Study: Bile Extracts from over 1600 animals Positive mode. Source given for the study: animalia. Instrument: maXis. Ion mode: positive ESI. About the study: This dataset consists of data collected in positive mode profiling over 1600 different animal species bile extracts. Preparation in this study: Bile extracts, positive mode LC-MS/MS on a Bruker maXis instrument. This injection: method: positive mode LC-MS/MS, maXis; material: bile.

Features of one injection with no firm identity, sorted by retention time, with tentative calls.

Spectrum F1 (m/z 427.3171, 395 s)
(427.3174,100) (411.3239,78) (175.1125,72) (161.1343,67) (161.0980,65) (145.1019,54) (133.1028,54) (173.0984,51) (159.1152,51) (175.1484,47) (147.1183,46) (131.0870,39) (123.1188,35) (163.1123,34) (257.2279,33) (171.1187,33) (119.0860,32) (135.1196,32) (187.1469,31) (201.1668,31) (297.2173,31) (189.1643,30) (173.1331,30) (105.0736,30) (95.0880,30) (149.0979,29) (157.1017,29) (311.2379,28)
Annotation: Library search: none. No formula scored well. By mass alone: 173.1331 C13H17+, 157.1017 C12H13+, 147.1183 C11H15+, 145.1019 C11H13+, 131.0870 C10H11+, 119.0860 C9H11+.

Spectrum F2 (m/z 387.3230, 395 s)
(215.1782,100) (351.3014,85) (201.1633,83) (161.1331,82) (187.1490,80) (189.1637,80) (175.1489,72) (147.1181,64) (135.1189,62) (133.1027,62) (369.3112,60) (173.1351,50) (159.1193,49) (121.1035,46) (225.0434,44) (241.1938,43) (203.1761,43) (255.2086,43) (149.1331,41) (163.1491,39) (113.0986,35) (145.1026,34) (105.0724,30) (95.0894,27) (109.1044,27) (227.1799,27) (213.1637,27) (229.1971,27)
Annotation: Tentative composition C26H43O2+. A better scan would help confirm this.

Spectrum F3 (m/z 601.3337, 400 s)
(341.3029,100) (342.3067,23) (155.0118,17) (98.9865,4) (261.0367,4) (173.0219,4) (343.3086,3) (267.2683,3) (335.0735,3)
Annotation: Composition C27H54O12P+; not identified further.

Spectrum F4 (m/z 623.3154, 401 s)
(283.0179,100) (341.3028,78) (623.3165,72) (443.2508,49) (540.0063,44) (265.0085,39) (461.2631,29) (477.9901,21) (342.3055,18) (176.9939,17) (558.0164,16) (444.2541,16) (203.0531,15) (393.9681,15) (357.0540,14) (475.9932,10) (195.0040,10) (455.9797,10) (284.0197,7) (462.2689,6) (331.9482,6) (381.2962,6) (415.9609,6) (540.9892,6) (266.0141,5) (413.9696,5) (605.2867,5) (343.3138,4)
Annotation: Composition C27H53NaO12P+; not identified further. A better scan would help confirm this.

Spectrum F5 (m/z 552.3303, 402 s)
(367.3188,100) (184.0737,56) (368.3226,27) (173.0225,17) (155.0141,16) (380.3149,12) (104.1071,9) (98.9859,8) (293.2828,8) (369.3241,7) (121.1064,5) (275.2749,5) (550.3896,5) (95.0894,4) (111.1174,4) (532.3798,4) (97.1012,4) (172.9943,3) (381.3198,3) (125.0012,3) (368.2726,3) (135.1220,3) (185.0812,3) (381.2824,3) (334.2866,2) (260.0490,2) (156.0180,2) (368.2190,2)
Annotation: Composition C26H51NO9P+; not identified further.

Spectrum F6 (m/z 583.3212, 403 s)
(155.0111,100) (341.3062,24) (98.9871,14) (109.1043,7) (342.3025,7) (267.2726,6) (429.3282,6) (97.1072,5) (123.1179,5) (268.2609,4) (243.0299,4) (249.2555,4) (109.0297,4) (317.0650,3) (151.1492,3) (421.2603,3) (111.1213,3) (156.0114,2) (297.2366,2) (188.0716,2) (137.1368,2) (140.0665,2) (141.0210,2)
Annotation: Probably LPI 18:0, C27H53O12P, as [M+H-H2O]+.
Fragment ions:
m/z 341.3062 C21H41O3+
m/z 243.0299 C13H7O5+
m/z 155.0111 C3H8O5P+
m/z 123.1179 C9H15+

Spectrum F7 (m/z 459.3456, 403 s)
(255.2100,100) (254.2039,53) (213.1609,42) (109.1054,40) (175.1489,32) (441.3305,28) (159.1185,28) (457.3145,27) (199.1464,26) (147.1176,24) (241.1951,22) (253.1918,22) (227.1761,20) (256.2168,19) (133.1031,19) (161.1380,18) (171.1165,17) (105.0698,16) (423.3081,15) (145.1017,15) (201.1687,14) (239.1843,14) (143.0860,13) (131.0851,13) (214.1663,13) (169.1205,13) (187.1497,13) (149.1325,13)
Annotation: Tentative composition C29H47O4+.

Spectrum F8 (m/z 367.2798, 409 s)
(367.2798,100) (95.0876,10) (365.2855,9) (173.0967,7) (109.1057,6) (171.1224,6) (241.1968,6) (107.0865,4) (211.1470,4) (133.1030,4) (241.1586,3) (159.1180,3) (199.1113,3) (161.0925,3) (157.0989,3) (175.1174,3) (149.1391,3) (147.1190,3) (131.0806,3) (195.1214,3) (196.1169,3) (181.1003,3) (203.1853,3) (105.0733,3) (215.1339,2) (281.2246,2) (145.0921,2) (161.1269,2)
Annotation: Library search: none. No formula scored well. By mass alone: 159.1180 C12H15+, 149.1391 C5H17N4O+, 107.0865 C8H11+.

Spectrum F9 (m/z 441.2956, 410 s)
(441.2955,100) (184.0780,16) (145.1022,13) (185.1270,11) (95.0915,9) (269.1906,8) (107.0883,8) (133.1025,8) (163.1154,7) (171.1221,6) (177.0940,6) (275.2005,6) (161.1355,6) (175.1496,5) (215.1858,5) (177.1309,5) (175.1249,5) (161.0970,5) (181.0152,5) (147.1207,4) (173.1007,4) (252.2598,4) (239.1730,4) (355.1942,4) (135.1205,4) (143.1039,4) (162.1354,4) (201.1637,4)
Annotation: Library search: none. No formula scored well. By mass alone: 145.1022 C11H13+, 133.1025 C10H13+.

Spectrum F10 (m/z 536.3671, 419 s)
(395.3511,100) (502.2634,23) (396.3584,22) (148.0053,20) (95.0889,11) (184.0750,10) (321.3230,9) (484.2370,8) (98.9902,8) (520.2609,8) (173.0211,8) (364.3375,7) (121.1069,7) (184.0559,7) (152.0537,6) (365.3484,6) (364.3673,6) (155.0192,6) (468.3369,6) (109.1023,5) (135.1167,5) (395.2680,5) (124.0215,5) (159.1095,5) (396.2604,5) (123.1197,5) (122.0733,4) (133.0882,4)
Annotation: Tentative composition C27H55NO7P+. Likely class: Glycerophospholipids.
Fragment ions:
m/z 395.3511 C25H47O3+
m/z 173.0211 C3H10O6P+
m/z 135.1167 C10H15+
m/z 109.1023 C8H13+

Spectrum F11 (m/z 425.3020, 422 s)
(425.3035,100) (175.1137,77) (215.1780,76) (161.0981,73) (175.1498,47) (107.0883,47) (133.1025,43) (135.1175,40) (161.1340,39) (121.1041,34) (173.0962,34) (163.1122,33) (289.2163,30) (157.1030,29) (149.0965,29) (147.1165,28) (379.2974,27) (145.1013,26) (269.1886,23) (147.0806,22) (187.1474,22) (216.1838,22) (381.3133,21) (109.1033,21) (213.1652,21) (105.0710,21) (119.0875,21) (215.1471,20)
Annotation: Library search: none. No formula scored well. Precursor loses CO2 to 381.3133, CH2O2 to 379.2974. By mass alone: 161.1340 C12H17+, 145.1013 C11H13+, 135.1175 C10H15+, 133.1025 C10H13+, 105.0710 C8H9+.

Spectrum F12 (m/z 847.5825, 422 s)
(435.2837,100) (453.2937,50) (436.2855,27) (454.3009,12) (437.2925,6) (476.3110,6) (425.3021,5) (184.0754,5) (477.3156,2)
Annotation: Composition C54H80NaO6+; not identified further.

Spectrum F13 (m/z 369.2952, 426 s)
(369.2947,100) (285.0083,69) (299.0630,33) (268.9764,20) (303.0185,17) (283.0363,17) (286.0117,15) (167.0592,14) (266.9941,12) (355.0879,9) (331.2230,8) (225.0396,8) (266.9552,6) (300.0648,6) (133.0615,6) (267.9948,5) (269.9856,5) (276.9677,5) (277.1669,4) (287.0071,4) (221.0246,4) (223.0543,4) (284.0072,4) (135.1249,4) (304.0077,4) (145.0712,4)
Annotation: Reads as siloxane background ion. A better scan would help confirm this.

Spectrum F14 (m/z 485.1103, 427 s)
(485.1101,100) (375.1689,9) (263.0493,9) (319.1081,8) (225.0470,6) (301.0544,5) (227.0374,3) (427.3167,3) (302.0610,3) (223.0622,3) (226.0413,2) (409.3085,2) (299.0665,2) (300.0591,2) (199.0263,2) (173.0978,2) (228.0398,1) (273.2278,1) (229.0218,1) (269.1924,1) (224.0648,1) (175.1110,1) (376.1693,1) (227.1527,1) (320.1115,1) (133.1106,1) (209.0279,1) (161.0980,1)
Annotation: Tentative composition C23H21F3N2NaO3S+. This ion alone may not settle the call.
Fragment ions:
m/z 485.1101 precursor
m/z 301.0544 C17H8F2N2Na+
m/z 300.0591 C18H9F2NNa+
m/z 209.0279 C10H9O3S+
m/z 175.1110 C10H16NaO+
m/z 161.0980 C8H14FO2+

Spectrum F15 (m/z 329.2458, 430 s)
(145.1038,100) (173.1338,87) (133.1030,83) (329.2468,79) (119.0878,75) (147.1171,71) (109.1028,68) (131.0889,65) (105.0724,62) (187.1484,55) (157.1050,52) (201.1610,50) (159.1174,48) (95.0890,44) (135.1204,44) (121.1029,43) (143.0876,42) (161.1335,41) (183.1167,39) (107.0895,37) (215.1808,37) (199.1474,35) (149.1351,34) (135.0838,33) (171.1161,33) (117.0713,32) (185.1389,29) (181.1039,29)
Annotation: Composition C22H33O2+; not identified further. A better scan would help confirm this. Some main peaks are unassigned, so the spectrum may be mixed.
